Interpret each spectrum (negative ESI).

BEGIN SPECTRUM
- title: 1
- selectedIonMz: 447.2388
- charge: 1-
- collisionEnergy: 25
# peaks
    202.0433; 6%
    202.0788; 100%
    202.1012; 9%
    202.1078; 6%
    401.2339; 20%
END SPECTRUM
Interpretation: Best ion formula, uncertain: C25H35O7-. Confidence 0.78. Observed at 17.4 min.

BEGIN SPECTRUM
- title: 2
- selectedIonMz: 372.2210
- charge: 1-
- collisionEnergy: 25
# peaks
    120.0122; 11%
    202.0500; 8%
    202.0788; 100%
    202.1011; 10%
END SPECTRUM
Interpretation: Formula candidates: C19H34NO4S- 0.66. If right, neutral C19H35NO4S, [M-H]-. Observed at 18.7 min.

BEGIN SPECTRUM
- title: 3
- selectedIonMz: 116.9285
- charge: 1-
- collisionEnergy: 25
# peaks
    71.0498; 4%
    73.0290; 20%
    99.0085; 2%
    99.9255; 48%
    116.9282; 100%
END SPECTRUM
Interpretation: Unassigned. Observed at 18.0 min.

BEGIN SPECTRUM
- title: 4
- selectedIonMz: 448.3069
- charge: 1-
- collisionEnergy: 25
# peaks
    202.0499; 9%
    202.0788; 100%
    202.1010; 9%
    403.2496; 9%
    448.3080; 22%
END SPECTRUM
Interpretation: Tentatively glycodeoxycholic acid, CC(CCC(=O)NCC(=O)O)C1CCC2C3CCC4CC(O)CCC4(C)C3CC(O)C12C or a related isomer (C26H43NO5, [M-H]-). Confidence 0.56. Observed at 18.5 min.
Chance of each structure for C26H43NO5 [M-H]-: 0.38 glycodeoxycholic acid, CC(CCC(=O)NCC(=O)O)C1CCC2C3CCC4CC(O)CCC4(C)C3CC(O)C12C; 0.03 Glycohyodeoxycholic acid, CC(CCC(=O)NCC(=O)O)C1CCC2C3CC(O)C4CC(O)CCC4(C)C3CCC12C; 0.59 something else
Assigned peaks: 202.0499 = C11H8NO3-; 448.3080 = C26H42NO5- precursor

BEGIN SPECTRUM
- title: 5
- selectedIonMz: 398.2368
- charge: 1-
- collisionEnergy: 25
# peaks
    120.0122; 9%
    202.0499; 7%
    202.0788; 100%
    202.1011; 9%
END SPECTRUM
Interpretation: Formula candidates: C21H36NO4S- 0.77. If right, neutral C21H37NO4S, [M-H]-. Observed at 19.3 min.

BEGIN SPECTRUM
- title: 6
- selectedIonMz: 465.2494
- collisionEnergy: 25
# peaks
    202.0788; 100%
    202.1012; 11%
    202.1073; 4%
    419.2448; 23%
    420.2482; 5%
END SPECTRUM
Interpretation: Best ion formula, uncertain: C25H37O8-. Confidence 0.62. Observed at 16.0 min.

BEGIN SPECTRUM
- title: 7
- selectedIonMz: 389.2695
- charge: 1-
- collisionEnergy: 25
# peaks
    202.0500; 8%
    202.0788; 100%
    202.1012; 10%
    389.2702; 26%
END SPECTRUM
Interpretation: Best ion formula, uncertain: C24H37O4-. Another ion of the same compound would help confirm this. Observed at 20.8 min.

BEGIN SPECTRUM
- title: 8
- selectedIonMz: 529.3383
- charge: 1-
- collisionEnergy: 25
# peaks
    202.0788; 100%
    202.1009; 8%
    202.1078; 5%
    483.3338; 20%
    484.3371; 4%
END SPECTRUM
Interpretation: Formula candidates: C29H45N4O5- 0.10. Observed at 16.1 min.

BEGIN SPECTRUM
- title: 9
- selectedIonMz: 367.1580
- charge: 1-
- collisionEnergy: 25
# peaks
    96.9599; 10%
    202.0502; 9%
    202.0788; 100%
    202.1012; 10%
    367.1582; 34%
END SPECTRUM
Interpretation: Formula candidates: C19H27O5S- 0.18. Observed at 20.3 min.

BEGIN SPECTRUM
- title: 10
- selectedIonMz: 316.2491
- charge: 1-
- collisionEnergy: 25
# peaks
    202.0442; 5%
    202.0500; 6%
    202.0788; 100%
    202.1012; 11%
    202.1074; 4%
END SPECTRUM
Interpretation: Best ion formula, uncertain: C17H34NO4-. Much of the strong signal is not assigned to this ion. Observed at 18.1 min.

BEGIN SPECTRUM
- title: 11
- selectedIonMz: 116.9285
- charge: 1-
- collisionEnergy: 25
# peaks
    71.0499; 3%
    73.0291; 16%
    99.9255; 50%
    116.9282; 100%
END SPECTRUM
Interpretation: No confident match or formula. Observed at 19.2 min.

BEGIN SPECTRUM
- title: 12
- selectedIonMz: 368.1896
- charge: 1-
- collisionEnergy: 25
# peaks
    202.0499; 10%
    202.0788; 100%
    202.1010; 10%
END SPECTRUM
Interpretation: Formula candidates: C19H30NO4S- 0.69. If right, neutral C19H31NO4S, [M-H]-. Observed at 18.6 min.

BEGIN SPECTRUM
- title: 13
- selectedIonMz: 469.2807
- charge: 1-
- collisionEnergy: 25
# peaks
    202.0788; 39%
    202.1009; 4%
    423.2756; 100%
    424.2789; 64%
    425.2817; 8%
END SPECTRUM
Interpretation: Ion formula C25H41O8-; adduct and structure open. Observed at 16.3 min.

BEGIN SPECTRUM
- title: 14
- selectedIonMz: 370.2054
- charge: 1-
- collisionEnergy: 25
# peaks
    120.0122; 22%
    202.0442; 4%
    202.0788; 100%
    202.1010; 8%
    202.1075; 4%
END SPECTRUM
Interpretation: Formula candidates: C19H32NO4S- 0.63. If right, neutral C19H33NO4S, [M-H]-. Observed at 18.0 min.

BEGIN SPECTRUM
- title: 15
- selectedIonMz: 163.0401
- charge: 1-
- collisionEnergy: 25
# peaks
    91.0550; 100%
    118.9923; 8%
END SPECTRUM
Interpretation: C9H7O3-; most likely C9H8O3 as [M-H]-. No structure assigned. Confidence 0.85. Observed at 16.9 min.
Chance of each structure for C9H8O3 [M-H]-: 0.16 Phenylpyruvic acid, O=C(O)C(=O)Cc1ccccc1; 0.84 something else
Assigned peaks: 91.0550 = C7H7- loss of C2O3

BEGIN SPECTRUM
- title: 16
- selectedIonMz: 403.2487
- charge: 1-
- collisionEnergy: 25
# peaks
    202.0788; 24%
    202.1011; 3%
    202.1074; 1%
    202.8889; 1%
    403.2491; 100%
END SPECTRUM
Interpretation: C24H35O5-; most likely C24H36O5 as [M-H]-. No structure assigned. Class: Steroids and steroid derivatives. Another ion of the same compound would help confirm this. Confidence 0.84. Observed at 17.6 min.

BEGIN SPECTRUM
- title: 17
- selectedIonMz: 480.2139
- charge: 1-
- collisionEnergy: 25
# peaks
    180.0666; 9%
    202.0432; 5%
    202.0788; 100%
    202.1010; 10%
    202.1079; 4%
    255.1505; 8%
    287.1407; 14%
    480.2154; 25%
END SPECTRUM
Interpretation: Best ion formula, uncertain: C26H30N3O6-. Confidence 0.51. Observed at 19.5 min.
Assigned peaks: 180.0666 = C9H10NO3-; 255.1505 = C16H19N2O-; 480.2154 = C26H30N3O6- precursor

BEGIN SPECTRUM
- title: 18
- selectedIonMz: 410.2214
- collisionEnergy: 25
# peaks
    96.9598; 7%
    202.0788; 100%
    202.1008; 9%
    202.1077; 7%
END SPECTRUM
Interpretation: Formula candidates: C18H36NO7S- 0.14. Observed at 19.6 min.

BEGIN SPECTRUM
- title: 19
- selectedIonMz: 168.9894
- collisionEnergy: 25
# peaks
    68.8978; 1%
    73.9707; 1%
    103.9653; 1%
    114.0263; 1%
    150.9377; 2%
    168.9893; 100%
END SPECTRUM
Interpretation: Reads as inorganic or metal-containing ion. Confidence 0.65. Observed at 20.8 min.

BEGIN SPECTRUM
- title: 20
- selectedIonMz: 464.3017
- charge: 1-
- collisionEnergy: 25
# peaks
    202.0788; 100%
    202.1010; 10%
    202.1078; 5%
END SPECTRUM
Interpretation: Formula candidates: C26H42NO6- 0.90. If right, neutral C26H43NO6, [M-H]-. Observed at 16.0 min.

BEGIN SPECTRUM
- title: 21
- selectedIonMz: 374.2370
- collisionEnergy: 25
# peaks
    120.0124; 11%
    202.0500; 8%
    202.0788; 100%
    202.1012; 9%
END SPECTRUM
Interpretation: Formula candidates: C19H36NO4S- 0.68. If right, neutral C19H37NO4S, [M-H]-. The spectrum may be mixed. Observed at 19.7 min.

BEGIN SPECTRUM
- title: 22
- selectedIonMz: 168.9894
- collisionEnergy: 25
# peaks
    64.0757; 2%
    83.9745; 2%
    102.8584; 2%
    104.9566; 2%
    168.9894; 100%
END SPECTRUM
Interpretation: Reads as inorganic or metal-containing ion. Confidence 0.65. Observed at 17.9 min.

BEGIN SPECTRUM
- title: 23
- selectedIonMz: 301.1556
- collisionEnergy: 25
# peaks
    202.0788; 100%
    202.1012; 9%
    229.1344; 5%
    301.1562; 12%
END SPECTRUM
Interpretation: Formula candidates: C17H21N2O3- 0.93. If right, neutral C17H22N2O3, [M-H]-. Observed at 17.3 min.

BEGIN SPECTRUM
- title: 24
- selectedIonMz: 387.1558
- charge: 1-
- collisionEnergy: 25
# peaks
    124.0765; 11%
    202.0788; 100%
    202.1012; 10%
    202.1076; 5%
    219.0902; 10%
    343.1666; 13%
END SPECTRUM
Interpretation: Formula candidates: C20H23N2O6- 0.79. If right, neutral C20H24N2O6, [M-H]-. Observed at 17.0 min.

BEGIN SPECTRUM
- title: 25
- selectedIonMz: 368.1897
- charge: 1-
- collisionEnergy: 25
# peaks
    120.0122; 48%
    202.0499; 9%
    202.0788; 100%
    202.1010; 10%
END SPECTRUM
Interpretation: Formula candidates: C19H30NO4S- 0.71. If right, neutral C19H31NO4S, [M-H]-. Under C19H30NO4S-: peaks explained: 202.0499 C11H8NO3-, 120.0122 C3H6NO2S-. Observed at 17.4 min.

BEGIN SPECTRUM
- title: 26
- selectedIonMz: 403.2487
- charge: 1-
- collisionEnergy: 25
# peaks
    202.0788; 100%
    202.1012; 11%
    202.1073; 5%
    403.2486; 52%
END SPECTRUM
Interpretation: Formula candidates: C24H35O5- 0.89. If right, neutral C24H36O5, [M-H]-. Observed at 17.1 min.

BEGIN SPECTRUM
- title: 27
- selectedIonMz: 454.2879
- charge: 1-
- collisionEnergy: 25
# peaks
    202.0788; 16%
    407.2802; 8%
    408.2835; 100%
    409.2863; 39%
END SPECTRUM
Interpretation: Ion formula C25H41O7-; adduct and structure open. What was isolated is the M+1 isotope of that ion. Observed at 18.3 min.

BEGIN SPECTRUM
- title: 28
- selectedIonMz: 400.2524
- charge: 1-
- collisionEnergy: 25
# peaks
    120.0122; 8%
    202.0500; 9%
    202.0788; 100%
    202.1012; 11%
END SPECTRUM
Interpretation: Formula candidates: C21H38NO4S- 0.79. If right, neutral C21H39NO4S, [M-H]-. Observed at 20.3 min.

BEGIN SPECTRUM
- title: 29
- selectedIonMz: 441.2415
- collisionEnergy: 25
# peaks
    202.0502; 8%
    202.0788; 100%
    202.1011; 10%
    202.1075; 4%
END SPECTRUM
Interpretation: Ion formula C24H38ClO5-; adduct and structure open. Another ion of the same compound would help confirm this. Observed at 18.3 min.

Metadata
Species: Homo sapiens
Mass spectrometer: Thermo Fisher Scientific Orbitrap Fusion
This injection: material: infant stool; clinical group: maternal vitamin D sufficient (25-D >45 ng/mL); extract: methanol; chromatography: Reversed phase; Phenomenex Luna C18 (100 mm x 1 mm, 3-micron, 100 angstrom Pore); sample source: Infant Stool MS Ionization; vitamin d status: High
Title: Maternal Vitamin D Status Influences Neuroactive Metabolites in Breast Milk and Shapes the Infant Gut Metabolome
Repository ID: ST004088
